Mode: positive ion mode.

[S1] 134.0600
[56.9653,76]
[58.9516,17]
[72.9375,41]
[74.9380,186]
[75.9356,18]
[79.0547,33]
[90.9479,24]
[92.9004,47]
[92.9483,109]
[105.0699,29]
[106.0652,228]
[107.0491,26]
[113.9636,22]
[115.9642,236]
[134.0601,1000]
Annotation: Tentative composition C8H8NO+. This spectrum alone may not be enough to confirm it. RT 1.2 min.

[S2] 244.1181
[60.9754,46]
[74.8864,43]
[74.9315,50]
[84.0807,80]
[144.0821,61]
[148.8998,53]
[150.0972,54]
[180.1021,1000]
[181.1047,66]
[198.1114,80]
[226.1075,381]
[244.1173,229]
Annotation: C11H18NO5+; most likely C11H17NO5 as [M+H]+. No structure assigned. Likely class: Carboxylic acids and derivatives. (p = 0.80). RT 1.2 min.
Structure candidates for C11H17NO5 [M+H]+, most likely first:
  CC(C)C(NC(=O)CC=CCC(=O)O)C(=O)O (in silico) 0.15
  CC(C(=O)O)=C(C)C(=O)NC(C(=O)O)C(C)C 0.10
  none of these 0.75
Peaks:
  244.1173 = C11H18NO5+ (precursor)
  226.1075 = C11H16NO4+ (loss of H2O)
  180.1021 = C10H14NO2+ (loss of CH2O2 + H2O)
  84.0807 = C5H10N+ (loss of C6H8O5)

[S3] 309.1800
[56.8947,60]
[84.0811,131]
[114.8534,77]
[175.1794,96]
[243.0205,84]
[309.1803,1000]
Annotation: Tentative composition C16H25N2O4+. This scan alone may not settle the call. RT 1.2 min.

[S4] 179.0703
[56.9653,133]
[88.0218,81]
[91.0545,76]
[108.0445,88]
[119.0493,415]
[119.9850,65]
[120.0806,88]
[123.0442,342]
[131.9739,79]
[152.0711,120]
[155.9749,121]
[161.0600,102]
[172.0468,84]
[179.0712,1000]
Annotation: Losses from the precursor: H2O to 161.0600, C2H4O2 to 119.0493. By mass alone: 123.0442 C7H7O2+, 108.0445 C6H6NO+, 91.0545 C7H7+. Often a marker: 91.0545 (benzyl or tropylium); isomers are possible. No formula scored well. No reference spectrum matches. RT 1.3 min.

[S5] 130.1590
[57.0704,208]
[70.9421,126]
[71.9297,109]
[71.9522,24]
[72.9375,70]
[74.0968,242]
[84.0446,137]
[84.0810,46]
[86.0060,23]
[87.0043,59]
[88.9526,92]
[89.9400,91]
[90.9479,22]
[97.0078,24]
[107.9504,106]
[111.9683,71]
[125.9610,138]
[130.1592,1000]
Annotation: Ion formula C8H20N+; adduct and structure open. RT 1.4 min.

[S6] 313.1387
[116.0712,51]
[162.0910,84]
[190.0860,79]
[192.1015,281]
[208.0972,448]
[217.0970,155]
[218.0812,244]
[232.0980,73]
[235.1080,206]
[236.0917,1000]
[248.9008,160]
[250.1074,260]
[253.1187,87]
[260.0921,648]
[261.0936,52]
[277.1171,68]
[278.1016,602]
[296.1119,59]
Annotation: C14H21N2O6+; most likely C14H20N2O6 as [M+H]+. No structure assigned. (p = 0.84). RT 1.6 min.
Peaks:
  296.1119 = C14H18NO6+ (loss of NH3)
  278.1016 = C14H16NO5+ (loss of H2O + NH3)
  260.0921 = C14H14NO4+ (loss of 2 H2O + NH3)
  253.1187 = C12H17N2O4+ (loss of C2H4O2)
  250.1074 = C13H16NO4+ (loss of CH5NO2)
  236.0917 = C12H14NO4+ (loss of C2H7NO2)
  235.1080 = C12H15N2O3+ (loss of C2H6O3)
  232.0980 = C13H14NO3+ (loss of CH7NO3)
  218.0812 = C12H12NO3+ (loss of C2H9NO3)
  217.0970 = C12H13N2O2+ (loss of C2H8O4)
  208.0972 = C11H14NO3+ (loss of C3H7NO3)
  192.1015 = C11H14NO2+ (loss of C3H7NO4)
  190.0860 = C11H12NO2+ (loss of C3H9NO4)
  162.0910 = C10H12NO+ (loss of C4H9NO5)
  116.0712 = C5H10NO2+ (loss of C9H11NO4)

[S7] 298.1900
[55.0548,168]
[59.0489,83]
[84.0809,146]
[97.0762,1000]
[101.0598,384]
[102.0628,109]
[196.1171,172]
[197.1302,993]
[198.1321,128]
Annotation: By mass alone: 97.0762 C5H9N2+, 84.0809 C5H10N+, 59.0489 C3H7O+, 55.0548 C4H7+. No formula scored well. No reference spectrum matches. RT 2.0 min.

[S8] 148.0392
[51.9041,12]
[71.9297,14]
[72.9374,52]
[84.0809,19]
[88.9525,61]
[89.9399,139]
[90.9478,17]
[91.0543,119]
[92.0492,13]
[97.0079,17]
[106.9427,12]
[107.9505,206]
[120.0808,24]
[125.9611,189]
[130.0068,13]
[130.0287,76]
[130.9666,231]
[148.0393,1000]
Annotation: C8H6NO2+; most likely C8H5NO2 as [M+H]+. No structure assigned. RT 2.0 min.

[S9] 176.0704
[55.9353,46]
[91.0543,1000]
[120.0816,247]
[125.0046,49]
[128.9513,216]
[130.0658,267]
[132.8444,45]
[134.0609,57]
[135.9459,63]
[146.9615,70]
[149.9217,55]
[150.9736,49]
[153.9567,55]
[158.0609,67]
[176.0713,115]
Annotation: Ion formula C10H10NO2+; adduct and structure open. (p = 1.00). RT 2.0 min.
Structure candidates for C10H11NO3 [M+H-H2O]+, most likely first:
  Phenylacetylglycine, O=C(O)CNC(=O)Cc1ccccc1 0.30
  none of these 0.70
Peaks:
  176.0713 = C10H10NO2+ (precursor)
  158.0609 = C10H8NO+ (loss of H2O)
  134.0609 = C8H8NO+ (loss of C2H2O)
  130.0658 = C9H8N+ (loss of CH2O2)
  120.0816 = C8H10N+ (loss of C2O2)
  91.0543 = C7H7+ (loss of C3H3NO2)

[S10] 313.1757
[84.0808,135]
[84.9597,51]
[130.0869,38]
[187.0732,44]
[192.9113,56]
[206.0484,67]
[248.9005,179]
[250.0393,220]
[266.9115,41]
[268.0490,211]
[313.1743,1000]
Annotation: By mass alone: 130.0869 C6H12NO2+, 84.0808 C5H10N+. Often a marker: 84.0808 (lysine or pipecolate immonium); isomers are possible. No formula scored well. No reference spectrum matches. RT 2.1 min.

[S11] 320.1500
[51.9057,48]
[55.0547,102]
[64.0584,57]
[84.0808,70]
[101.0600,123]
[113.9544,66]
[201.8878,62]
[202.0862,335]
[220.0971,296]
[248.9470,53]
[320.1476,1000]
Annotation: By mass alone: 101.0600 C5H9O2+, 84.0808 C5H10N+, 55.0547 C4H7+. Often a marker: 84.0808 (lysine or pipecolate immonium); isomers are possible. Ranked ion formulas (unconfirmed): C17H22NO5+ 0.31. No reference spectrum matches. RT 2.1 min.

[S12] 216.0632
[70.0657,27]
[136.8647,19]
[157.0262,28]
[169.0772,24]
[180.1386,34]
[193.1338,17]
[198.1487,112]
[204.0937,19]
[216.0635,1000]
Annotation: Ion formula C10H11NNaO3+; adduct and structure open. Another ion of the same compound would help confirm this. RT 2.1 min.

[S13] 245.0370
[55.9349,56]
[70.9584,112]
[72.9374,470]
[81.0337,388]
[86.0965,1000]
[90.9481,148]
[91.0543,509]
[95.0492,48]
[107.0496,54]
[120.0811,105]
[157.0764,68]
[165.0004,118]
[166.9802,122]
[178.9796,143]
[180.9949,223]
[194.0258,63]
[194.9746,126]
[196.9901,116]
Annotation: By mass alone: 157.0764 C10H9N2+, 107.0496 C7H7O+, 91.0543 C7H7+, 81.0337 C5H5O+. Often a marker: 91.0543 (benzyl or tropylium); isomers are possible. No formula scored well. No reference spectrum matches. RT 2.1 min.

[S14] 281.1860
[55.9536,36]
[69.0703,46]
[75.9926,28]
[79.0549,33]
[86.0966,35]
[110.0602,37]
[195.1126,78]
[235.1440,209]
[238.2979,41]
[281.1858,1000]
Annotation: C15H25N2O3+; most likely C15H24N2O3 as [M+H]+. No structure assigned. (p = 0.84). RT 2.1 min.
Structure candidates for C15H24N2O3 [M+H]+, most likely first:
  CCOCC(C)Nc1cc(C(=O)O)cc(C(C)(C)C)n1 0.11
  CCOC(C)CNc1cc(C(=O)O)cc(C(C)(C)C)n1 0.04
  none of these 0.85
Peaks:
  281.1858 = C15H25N2O3+ (precursor)
  235.1440 = C13H19N2O2+ (loss of C2H6O)
  195.1126 = C10H15N2O2+ (loss of C5H10O)
  110.0602 = C6H8NO+ (loss of C9H17NO2)
  86.0966 = C5H12N+ (loss of C10H13NO3)
  79.0549 = C6H7+
  69.0703 = C5H9+

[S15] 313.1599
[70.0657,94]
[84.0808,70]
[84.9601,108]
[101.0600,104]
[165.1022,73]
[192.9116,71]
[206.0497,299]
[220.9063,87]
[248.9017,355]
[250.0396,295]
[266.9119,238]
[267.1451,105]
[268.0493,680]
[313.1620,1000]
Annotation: By mass alone: 101.0600 C5H9O2+, 84.0808 C5H10N+, 70.0657 C4H8N+. No formula scored well. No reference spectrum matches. RT 2.1 min.

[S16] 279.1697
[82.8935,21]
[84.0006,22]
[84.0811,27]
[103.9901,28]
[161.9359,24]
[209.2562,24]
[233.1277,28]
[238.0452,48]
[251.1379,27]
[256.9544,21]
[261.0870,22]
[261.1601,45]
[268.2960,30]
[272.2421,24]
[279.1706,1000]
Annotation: Tentative composition C15H23N2O3+. This scan alone may not settle the call. RT 2.1 min.

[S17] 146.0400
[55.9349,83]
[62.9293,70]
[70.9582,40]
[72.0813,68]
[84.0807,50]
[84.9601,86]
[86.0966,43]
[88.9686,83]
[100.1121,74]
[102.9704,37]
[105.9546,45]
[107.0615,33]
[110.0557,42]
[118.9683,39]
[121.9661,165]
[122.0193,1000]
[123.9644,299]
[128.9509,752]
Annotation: No formula scored well. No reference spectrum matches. RT 2.1 min.

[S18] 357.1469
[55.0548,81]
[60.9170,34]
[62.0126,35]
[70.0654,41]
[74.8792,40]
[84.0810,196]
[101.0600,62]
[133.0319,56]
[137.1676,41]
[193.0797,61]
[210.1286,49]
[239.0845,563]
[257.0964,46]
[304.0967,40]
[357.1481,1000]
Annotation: By mass alone: 101.0600 C5H9O2+, 84.0810 C5H10N+, 70.0654 C4H8N+, 55.0548 C4H7+. Often a marker: 84.0810 (lysine or pipecolate immonium); isomers are possible. Ranked ion formulas (unconfirmed): C16H25N2O5S+ 0.21. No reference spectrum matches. RT 2.2 min.

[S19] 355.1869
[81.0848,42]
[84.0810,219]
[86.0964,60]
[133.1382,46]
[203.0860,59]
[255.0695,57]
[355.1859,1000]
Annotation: By mass alone: 86.0964 C5H12N+, 84.0810 C5H10N+. Often a marker: 86.0964 (leucine or isoleucine immonium), 84.0810 (lysine or pipecolate immonium); isomers are possible. No formula scored well. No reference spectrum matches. RT 2.3 min.

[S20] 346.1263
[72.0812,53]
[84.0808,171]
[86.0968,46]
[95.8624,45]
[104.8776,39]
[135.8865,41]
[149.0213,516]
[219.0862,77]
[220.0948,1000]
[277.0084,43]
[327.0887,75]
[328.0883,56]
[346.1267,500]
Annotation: Tentative composition C16H21NNaO6+. Another ion of the same compound would help confirm this. (p = 0.60). RT 2.3 min.
Peaks:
  346.1267 = C16H21NNaO6+ (precursor)
  220.0948 = C10H15NNaO3+ (loss of C6H6O3)
  219.0862 = C9H15O6+ (loss of C7H6NNa)
  149.0213 = C6H6NaO3+ (loss of C10H15NO3)
  86.0968 = C5H12N+
  84.0808 = C5H10N+
  72.0812 = C4H10N+

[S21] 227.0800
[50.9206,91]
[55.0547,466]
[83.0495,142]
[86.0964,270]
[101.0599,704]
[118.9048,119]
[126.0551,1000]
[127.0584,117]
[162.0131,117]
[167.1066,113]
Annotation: By mass alone: 126.0551 C6H8NO2+, 101.0599 C5H9O2+, 86.0964 C5H12N+, 83.0495 C5H7O+, 55.0547 C4H7+. Often a marker: 86.0964 (leucine or isoleucine immonium); isomers are possible. No formula scored well. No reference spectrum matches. RT 2.3 min.

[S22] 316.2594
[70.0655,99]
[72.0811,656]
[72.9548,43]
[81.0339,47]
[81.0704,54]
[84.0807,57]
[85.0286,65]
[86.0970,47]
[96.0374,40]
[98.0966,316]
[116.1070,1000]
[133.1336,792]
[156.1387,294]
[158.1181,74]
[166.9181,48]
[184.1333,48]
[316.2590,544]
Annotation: C16H34N3O3+; most likely C16H33N3O3 as [M+H]+. No structure assigned. Likely class: Carboxylic acids and derivatives. (p = 0.86). RT 2.4 min.
Peaks:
  316.2590 = C16H34N3O3+ (precursor)
  184.1333 = C10H18NO2+ (loss of C6H16N2O)
  158.1181 = C8H16NO2+ (loss of C8H18N2O)
  156.1387 = C9H18NO+ (loss of C7H16N2O2)
  133.1336 = C6H17N2O+ (loss of C10H17NO2)
  116.1070 = C6H14NO+
  98.0966 = C6H12N+
  86.0970 = C5H12N+
  85.0286 = C4H5O2+
  84.0807 = C5H10N+
  81.0704 = C6H9+
  81.0339 = C5H5O+
  72.0811 = C4H10N+
  70.0655 = C4H8N+

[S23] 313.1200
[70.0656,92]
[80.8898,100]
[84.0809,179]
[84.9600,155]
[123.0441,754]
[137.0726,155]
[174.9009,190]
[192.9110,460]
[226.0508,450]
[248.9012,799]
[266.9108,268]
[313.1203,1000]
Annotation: By mass alone: 123.0441 C7H7O2+, 84.0809 C5H10N+, 70.0656 C4H8N+. Often a marker: 84.0809 (lysine or pipecolate immonium); isomers are possible. No formula scored well. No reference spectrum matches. RT 2.4 min.

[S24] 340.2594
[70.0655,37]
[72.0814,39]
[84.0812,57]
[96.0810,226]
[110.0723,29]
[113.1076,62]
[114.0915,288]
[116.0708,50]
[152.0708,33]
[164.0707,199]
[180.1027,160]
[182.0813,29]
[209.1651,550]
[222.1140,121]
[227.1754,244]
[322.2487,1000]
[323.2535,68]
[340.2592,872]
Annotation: Likely O=C1CCCCCNC(=O)CCCCCNC(=O)CCCCCN1 (C18H33N3O3, [M+H]+). Likely class: Lactams. (p = 0.72). RT 2.4 min.
Structure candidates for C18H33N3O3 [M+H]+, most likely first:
  O=C1CCCCCNC(=O)CCCCCNC(=O)CCCCCN1 0.72
  none of these 0.28
Peaks:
  340.2592 = C18H34N3O3+ (precursor)
  322.2487 = C18H32N3O2+ (loss of H2O)
  227.1754 = C12H23N2O2+ (loss of C6H11NO)
  209.1651 = C12H21N2O+ (loss of C6H13NO2)
  180.1027 = C10H14NO2+ (loss of C8H20N2O)
  164.0707 = C9H10NO2+ (loss of C9H24N2O)
  116.0708 = C5H10NO2+
  114.0915 = C6H12NO+
  113.1076 = C6H13N2+
  96.0810 = C6H10N+
  84.0812 = C5H10N+

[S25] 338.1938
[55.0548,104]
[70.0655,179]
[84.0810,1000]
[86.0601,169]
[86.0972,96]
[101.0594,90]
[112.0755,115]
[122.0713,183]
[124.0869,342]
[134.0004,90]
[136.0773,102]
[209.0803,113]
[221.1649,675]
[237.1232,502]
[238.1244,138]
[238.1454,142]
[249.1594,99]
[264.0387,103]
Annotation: By mass alone: 124.0869 C6H10N3+, 122.0713 C6H8N3+, 86.0972 C5H12N+, 86.0601 C4H8NO+, 84.0810 C5H10N+, 70.0655 C4H8N+, 55.0548 C4H7+. Often a marker: 84.0810 (lysine or pipecolate immonium), 70.0655 (proline immonium); isomers are possible. No formula scored well. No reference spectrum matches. RT 2.5 min.

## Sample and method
Organism or sample type: Rattus norvegicus
Mass spectrometer: Q Exactive
Study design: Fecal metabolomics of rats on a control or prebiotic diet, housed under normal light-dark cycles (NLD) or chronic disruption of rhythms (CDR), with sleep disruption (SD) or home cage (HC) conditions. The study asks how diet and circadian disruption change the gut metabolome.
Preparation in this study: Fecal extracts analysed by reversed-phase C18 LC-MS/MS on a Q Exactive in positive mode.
Treatment: control diet
Material: feces
Study: ONR Primary - Rat - fecal
Keywords: ONR, Stool, metabolomics, sleep, GNPS
